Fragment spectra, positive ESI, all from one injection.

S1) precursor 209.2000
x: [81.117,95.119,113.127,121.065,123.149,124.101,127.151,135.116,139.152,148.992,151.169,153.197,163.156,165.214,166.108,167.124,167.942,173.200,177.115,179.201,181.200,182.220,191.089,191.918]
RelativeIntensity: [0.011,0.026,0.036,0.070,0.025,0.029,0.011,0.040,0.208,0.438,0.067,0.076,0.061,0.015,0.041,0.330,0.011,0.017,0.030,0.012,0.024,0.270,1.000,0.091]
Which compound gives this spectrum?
No formula scored well. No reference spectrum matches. RT = 6.7 min

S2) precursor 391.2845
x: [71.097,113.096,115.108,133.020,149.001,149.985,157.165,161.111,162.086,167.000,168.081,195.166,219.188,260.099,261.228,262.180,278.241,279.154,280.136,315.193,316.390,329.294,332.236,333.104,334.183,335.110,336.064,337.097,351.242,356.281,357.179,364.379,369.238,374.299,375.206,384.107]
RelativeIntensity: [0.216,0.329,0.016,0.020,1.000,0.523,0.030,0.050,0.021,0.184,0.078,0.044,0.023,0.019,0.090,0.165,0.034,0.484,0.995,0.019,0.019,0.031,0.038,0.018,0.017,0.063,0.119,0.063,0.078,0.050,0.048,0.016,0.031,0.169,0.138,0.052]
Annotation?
Tentative composition C24H39O4+. Much of the strong signal is not assigned to this ion. RT = 6.2 min

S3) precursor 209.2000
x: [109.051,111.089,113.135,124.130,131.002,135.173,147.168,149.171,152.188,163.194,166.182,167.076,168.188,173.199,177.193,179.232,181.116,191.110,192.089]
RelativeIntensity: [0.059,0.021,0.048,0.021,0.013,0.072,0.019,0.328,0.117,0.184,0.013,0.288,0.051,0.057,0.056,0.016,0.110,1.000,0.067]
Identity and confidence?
Losses from the precursor: CH2O2 to 163.194. No formula scored well. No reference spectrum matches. RT = 1.6 min

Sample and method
Mass spectrometer: LTQ Velos ETD
Run type: pooled QC
Method: lipidomics LC-MS/MS positive mode
Data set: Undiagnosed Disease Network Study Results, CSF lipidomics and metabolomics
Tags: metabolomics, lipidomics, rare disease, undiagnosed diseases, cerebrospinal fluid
